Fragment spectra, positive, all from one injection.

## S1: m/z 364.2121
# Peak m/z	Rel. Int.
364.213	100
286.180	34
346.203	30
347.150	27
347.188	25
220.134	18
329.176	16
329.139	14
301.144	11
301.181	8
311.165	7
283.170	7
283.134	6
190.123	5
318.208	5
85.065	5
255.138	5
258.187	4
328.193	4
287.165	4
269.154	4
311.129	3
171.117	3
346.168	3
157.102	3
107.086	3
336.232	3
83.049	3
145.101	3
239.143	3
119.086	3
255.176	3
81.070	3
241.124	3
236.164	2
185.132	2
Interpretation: The ion is C20H30NO5+. tR 6.4 min.

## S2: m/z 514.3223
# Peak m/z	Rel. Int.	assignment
215.128	100	C11H19O4+
99.044	21	C5H7O2+
89.060	14	C4H9O2+
133.086	13	C6H13O3+
259.154	12	C13H23O5+
303.181	8
479.287	7	C23H43O10+ (H2O + NH3 lost)
125.096	6	C8H13O+
97.101	4
347.207	4
143.107	3
Interpretation: Ion C23H48NO11+, likely [M+NH4]+ of C23H44O11; structure open. tR 6.4 min.

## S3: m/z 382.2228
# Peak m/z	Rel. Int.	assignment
365.160	100
347.149	92
347.187	90	C20H27O5+ (H2O + NH3 lost)
329.175	65	C20H25O4+ (2 H2O + NH3 lost)
319.154	57	C18H23O5+ (C2H9NO lost)
365.197	53	C20H29O6+ (NH3 lost)
301.144	51	C18H21O4+ (C2H11NO2 lost)
301.180	48	C19H25O3+ (CH7NO3 lost)
115.076	40	C6H11O2+
329.138	33
319.191	30	C19H27O4+ (CH5NO2 lost)
283.170	28	C19H23O2+ (CH9NO4 lost)
287.164	25	C18H23O3+ (C2H9NO3 lost)
273.149	23	C17H21O3+
311.164	23	C20H23O3+ (H9NO3 lost)
305.139	22	C17H21O5+ (C3H11NO lost)
255.139	19	C17H19O2+
283.133	17	C18H19O3+ (C2H13NO3 lost)
159.117	17	C12H15+
97.065	16	C6H9O+
185.133	16	C14H17+
257.154	16	C17H21O2+
96.081	16
157.101	15	C12H13+
161.096	15	C11H13O+
259.133	14
287.128	14	C17H19O4+ (C3H13NO2 lost)
303.159	14	C18H23O4+ (C2H9NO2 lost)
171.117	14	C13H15+
201.127	14	C14H17O+
107.086	14	C8H11+
227.143	13
213.128	13
241.123	13
119.086	13	C9H11+
229.123	13
Interpretation: Ion C20H32NO6+, likely [M+NH4]+ of C20H28O6; structure open. tR 6.4 min.

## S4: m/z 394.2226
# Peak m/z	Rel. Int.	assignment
209.117	100	C12H17O3+
377.159	81
135.081	60	C9H11O+
359.186	51	C21H27O5+ (H2O + NH3 lost)
359.149	46
331.154	33	C19H23O5+ (C2H9NO lost)
377.198	33
341.175	30	C21H25O4+ (2 H2O + NH3 lost)
313.180	25	C20H25O3+ (CH7NO3 lost)
313.144	24	C19H21O4+ (C2H11NO2 lost)
331.191	19	C20H27O4+ (CH5NO2 lost)
341.138	19
394.228	18	C21H32NO6+ precursor
295.170	15	C20H23O2+ (CH9NO4 lost)
285.149	14	C18H21O3+
299.164	12	C19H23O3+ (C2H9NO3 lost)
269.154	11	C18H21O2+
295.133	11	C19H19O3+ (C2H13NO3 lost)
133.101	11	C10H13+
285.186	10	C19H25O2+
157.102	9	C12H13+
253.158	9	C18H21O+
107.086	9	C8H11+
271.132	9
376.176	9
317.143	9
267.140	9
109.065	8	C7H9O+
203.107	8	C13H15O2+
171.117	8	C13H15+
271.168	8
317.175	8	C19H25O4+ (C2H7NO2 lost)
239.144	8
225.128	8
119.086	8	C9H11+
161.097	8	C11H13O+
Interpretation: [M+NH4]+ of C21H28O6; probably Bisphenol A bis(2,3-dihydroxypropyl) ether, CC(C)(c1ccc(OCC(O)CO)cc1)c1ccc(OCC(O)CO)cc1 or a near isomer. Class: Benzene and substituted derivatives. tR 6.5 min.
Possible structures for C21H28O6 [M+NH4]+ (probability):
Bisphenol A bis(2,3-dihydroxypropyl) ether, CC(C)(c1ccc(OCC(O)CO)cc1)c1ccc(OCC(O)CO)cc1, p=0.44
not listed, p=0.56

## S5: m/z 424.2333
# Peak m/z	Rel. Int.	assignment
389.197	100	C22H29O6+ (H2O + NH3 lost)
389.158	87
407.169	74
371.186	67	C22H27O5+ (2 H2O + NH3 lost)
343.191	54	C21H27O4+ (CH7NO3 lost)
343.154	47	C20H23O5+ (C2H11NO2 lost)
407.209	45
361.164	40	C20H25O6+ (C2H9NO lost)
325.180	39	C21H25O3+ (CH9NO4 lost)
353.175	33	C22H25O4+ (H9NO3 lost)
99.044	29	C5H7O2+
361.203	28
371.148	27
315.159	26	C19H23O4+
297.149	23	C19H21O3+
329.176	23	C20H25O4+ (C2H9NO3 lost)
107.086	21	C8H11+
297.185	20	C20H25O2+
133.101	19	C10H13+
347.186	19	C20H27O5+ (C2H7NO2 lost)
121.101	18	C9H13+
329.138	18	C19H21O5+ (C3H13NO2 lost)
241.123	17
255.139	17
311.164	17	C20H23O3+
157.101	17	C12H13+
119.086	17	C9H11+
283.168	17
301.144	17
171.117	16	C13H15+
123.081	16	C8H11O+
135.080	16	C9H11O+
325.143	16	C20H21O4+ (C2H13NO3 lost)
283.133	15
269.154	15
109.065	14	C7H9O+
Interpretation: Ion C22H34NO7+, likely [M+NH4]+ of C22H30O7; structure open. tR 6.5 min.

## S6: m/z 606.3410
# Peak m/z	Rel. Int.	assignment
184.074	100	C5H15NO4P+
104.107	52	C5H14NO+
86.097	16	C5H12N+
125.000	7	C2H6O4P+
606.343	6	C29H53NO10P+ precursor
556.304	5	C28H47NO8P+ (CH6O2 lost)
588.330	4
Interpretation: Best ion formula, uncertain: C29H53NO10P+. tR 6.6 min.

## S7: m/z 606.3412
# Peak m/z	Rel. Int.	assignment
184.073	100	C5H15NO4P+
104.107	57	C5H14NO+
86.097	17	C5H12N+
89.060	13	C4H9O2+
133.086	8	C6H13O3+
125.000	7	C2H6O4P+
606.347	6	C29H53NO10P+ precursor
556.305	5	C28H47NO8P+ (CH6O2 lost)
588.333	3
Interpretation: Best ion formula, uncertain: C29H53NO10P+. tR 6.7 min.

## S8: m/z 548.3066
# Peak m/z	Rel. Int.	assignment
319.191	100
227.128	97	C12H19O4+
267.159	91	C15H23O4+
135.081	55	C9H11O+
209.133	39	C16H17+
227.144	38
153.091	36	C9H13O2+
175.112	36	C12H15O+
91.054	34	C7H7+
93.070	33	C7H9+
157.101	31	C12H13+
103.039	29	C4H7O3+
371.170	29	C18H27O8+
185.133	29	C14H17+
351.217	28	C20H31O5+
131.086	26	C10H11+
245.154	26	C16H21O2+
143.086	25	C11H11+
184.073	25	C9H12O4+•
79.055	24	C6H7+
107.086	23	C8H11+
119.086	21	C9H11+
147.081	21	C10H11O+
117.070	20	C9H9+
121.065	20	C8H9O+
129.070	19	C10H9+
104.107	18
199.148	18	C15H19+
161.096	17	C11H13O+
133.101	17	C10H13+
147.117	16	C11H15+
81.070	15	C6H9+
185.097	15	C13H13O+
105.070	15	C8H9+
125.096	14	C8H13O+
95.049	14	C6H7O+
Interpretation: Ion C26H46NO11+, likely [M+NH4]+ of C26H42O11; structure open. tR 6.8 min.

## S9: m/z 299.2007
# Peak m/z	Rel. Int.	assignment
100.076	100
299.201	76	C20H27O2+ precursor
225.986	57
147.068	57
107.086	49	C8H11+
100.039	41
182.118	40
133.102	38	C10H13+
119.086	38	C9H11+
159.117	38	C12H15+
95.086	35	C7H11+
171.116	34	C13H15+
125.096	30	C8H13O+
264.133	29
93.070	29	C7H9+
157.102	28	C12H13+
145.102	27	C11H13+
121.101	26	C9H13+
109.101	26	C8H13+
109.065	25	C7H9O+
253.159	24	C18H21O+ (C2H6O lost)
131.086	24	C10H11+
197.133	23	C15H17+
217.122	22	C14H17O2+ (C6H10 lost)
97.065	22	C6H9O+
143.086	22	C11H11+
149.097	22	C10H13O+
129.070	22	C10H9+
282.143	22
135.081	22	C9H11O+
95.049	20	C6H7O+
83.049	20	C5H7O+
128.071	20
264.168	20
123.081	19	C8H11O+
147.081	19	C10H11O+
Interpretation: The ion is C20H27O2+. tR 6.8 min.
Possible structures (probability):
Norethindrone, C#CC1(O)CCC2C3CCC4=CC(=O)CCC4C3CCC21C as [M+H]+, p=0.09
Gestronol, CC(=O)C1(O)CCC2C3CCC4=CC(=O)CCC4C3CCC21C as [M+H-H2O]+, p=0.06
CCC12CCC3C(C=CC4=CC(=O)CCC43C)C1CCC2=O as [M+H]+, p=0.06
C=CC1CC2=CC(=O)CCC2C2CCC3(C)C(=CCC3O)C12 as [M+H]+, p=0.05
not listed, p=0.74

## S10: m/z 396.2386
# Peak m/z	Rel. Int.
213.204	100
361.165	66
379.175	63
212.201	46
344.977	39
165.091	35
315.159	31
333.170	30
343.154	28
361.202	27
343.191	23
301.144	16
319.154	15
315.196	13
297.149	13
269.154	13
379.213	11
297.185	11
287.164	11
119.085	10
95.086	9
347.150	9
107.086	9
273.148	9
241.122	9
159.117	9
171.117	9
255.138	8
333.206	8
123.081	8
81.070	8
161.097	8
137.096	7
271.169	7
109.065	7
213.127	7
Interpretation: The ion is C21H34NO6+. tR 6.9 min.

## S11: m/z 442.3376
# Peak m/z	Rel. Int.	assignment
99.044	100	C5H7O2+
117.091	96	C6H13O2+
89.060	50	C4H9O2+
175.133	40	C9H19O3+
133.086	33	C6H13O3+
233.175	17	C12H25O4+
115.076	16	C6H11O2+
425.311	12	C21H45O8+ (NH3 lost)
99.081	11	C6H11O+
87.044	9	C4H7O2+
169.123	8	C10H17O2+
389.197	7
81.070	7	C6H9+
251.185	6	C12H27O5+
407.160	6
177.112	5	C8H17O4+
407.207	5
424.287	5
361.201	5
97.065	4
107.086	4
343.191	4
123.080	3
143.107	3
95.085	3
371.185	3
125.096	3
101.096	3
361.163	3
Interpretation: Tentatively PPG (7), CC(O)COC(C)COC(C)COC(C)COC(C)COC(C)COC(C)CO or a related isomer (C21H44O8, [M+NH4]+). tR 7.0 min.

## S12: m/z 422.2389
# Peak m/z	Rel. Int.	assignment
387.206	100
111.044	66	C6H7O2+
201.112	56	C10H17O4+
129.055	48	C6H9O3+
187.097	30	C9H15O4+
405.191	28
101.060	24	C5H9O2+
147.065	20	C6H11O4+
341.175	20
359.186	16
369.167	14
169.086	13	C9H13O3+
183.102	12	C10H15O3+
390.222	12
83.049	10	C5H7O+
361.238	9
369.210	9
323.164	8
259.154	8	C13H23O5+
345.170	7
295.170	7
95.086	7	C7H11+
131.086	6	C10H11+
313.180	6
341.212	6
107.085	6	C8H11+
213.127	6	C15H17O+
105.070	6	C8H9+
157.102	5	C12H13+
121.102	5	C9H13+
159.117	5	C12H15+
123.081	5	C8H11O+
119.085	5	C9H11+
93.070	5	C7H9+
133.101	5	C10H13+
171.117	5	C13H15+
Interpretation: Ion C19H36NO9+, likely [M+NH4]+ of C19H32O9; structure open. tR 7.1 min.

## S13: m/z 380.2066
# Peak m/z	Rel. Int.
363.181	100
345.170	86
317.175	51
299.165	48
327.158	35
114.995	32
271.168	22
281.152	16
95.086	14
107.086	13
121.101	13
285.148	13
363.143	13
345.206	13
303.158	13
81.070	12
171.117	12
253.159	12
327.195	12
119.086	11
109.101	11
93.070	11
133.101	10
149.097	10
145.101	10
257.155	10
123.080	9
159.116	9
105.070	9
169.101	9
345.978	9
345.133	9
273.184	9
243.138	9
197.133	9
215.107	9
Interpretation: Precursor loses NH3 to 363.181, H2O + NH3 to 345.170. Formula candidates: C20H30NO6+ (score 0.69, explains 61%). If right, neutral C20H26O6, [M+NH4]+. Under C20H30NO6+: main product ions: 363.181 C20H27O6+, 345.170 C20H25O5+, 317.175 C19H25O4+, 299.165 C19H23O3+, 253.159 C18H21O+, 243.138 C16H19O2+, 215.107 C14H15O2+, 197.133 C15H17+, 171.117 C13H15+, 169.101 C13H13+, 159.116 C12H15+, 149.097 C10H13O+, 145.101 C11H13+, 133.101 C10H13+, 123.080 C8H11O+, 121.101 C9H13+, 119.086 C9H11+, 109.101 C8H13+, 107.086 C8H11+, 105.070 C8H9+, 95.086 C7H11+, 93.070 C7H9+, 81.070 C6H9+. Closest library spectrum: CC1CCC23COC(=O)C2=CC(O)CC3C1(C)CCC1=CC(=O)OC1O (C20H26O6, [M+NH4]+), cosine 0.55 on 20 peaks; too weak to name it. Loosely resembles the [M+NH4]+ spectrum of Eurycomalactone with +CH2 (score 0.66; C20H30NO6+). tR 7.2 min.

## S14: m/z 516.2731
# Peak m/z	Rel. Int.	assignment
184.074	100	C5H15NO4P+
104.107	96	C5H14NO+
319.191	26	C19H27O4+
86.097	22	C5H12N+
516.272	18	C25H43NO8P+ precursor
125.000	9	C2H6O4P+
177.128	7	C12H17O+
498.261	6	C25H41NO7P+ (H2O lost)
147.081	6	C10H11O+
161.096	5	C11H13O+
91.054	4
133.101	3
175.112	3
Interpretation: A weak lead: LPC 17:5;O, C25H42NO8P, [M+H]+. tR 7.3 min.

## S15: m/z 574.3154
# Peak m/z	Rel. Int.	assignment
184.074	100	C5H15NO4P+
104.107	85	C5H14NO+
86.097	23	C5H12N+
185.118	8	C10H17O3+
125.000	8	C2H6O4P+
574.317	8	C28H49NO9P+ precursor
556.306	7
89.060	5	C4H9O2+
99.044	3
516.271	3
95.086	3
Interpretation: Ion C28H49NO9P+, likely [M+H]+ of C28H48NO9P; structure open. tR 7.3 min.

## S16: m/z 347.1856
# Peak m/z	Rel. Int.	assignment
347.185	100	C20H27O5+ precursor
329.174	48
301.180	28	C19H25O3+ (CH2O2 lost)
283.170	22	C19H23O2+ (CH2O2 + H2O lost)
105.070	19	C8H9+
311.164	19	C20H23O3+ (2 H2O lost)
330.176	19
109.065	16	C7H9O+
119.086	16	C9H11+
107.086	15	C8H11+
93.070	15	C7H9+
81.070	15	C6H9+
145.101	14	C11H13+
137.097	14	C9H13O+
159.117	14	C12H15+
95.086	14	C7H11+
131.086	13	C10H11+
157.101	13	C12H13+
269.154	13	C18H21O2+ (C2H6O3 lost)
121.101	13	C9H13+
187.112	13	C13H15O+
171.117	13	C13H15+
123.081	12	C8H11O+
133.101	12	C10H13+
287.164	12	C18H23O3+ (C2H4O2 lost)
149.097	12	C10H13O+
173.096	11	C12H13O+
227.143	11	C16H19O+
241.159	11	C17H21O+
151.076	11	C9H11O2+
213.128	11	C15H17O+
121.065	10	C8H9O+
135.080	10	C9H11O+
109.101	10	C8H13+
79.054	10	C6H7+
199.113	10	C14H15O+
Interpretation: Ion C20H27O5+, likely [M+H]+ of C20H26O5; structure open. tR 7.4 min.

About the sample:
Source given for the study: Ocean Environmental Samples
Instrument: Q Exactive
Run details: method: Q Exactive
Data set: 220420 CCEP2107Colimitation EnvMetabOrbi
Keywords: Ocean
Repository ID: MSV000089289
